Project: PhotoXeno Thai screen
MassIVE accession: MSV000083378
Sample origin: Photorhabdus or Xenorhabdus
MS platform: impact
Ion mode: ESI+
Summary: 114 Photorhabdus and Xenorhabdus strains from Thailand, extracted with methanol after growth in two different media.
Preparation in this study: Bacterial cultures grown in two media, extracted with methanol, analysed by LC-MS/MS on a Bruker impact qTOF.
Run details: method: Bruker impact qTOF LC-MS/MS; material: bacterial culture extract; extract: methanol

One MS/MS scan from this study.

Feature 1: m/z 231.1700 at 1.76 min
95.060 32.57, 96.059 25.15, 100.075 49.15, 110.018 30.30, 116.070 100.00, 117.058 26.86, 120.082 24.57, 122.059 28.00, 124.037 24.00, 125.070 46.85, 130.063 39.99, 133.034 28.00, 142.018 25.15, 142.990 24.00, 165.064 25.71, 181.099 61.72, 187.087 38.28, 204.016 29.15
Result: By mass alone: 116.070 C5H10NO2+.
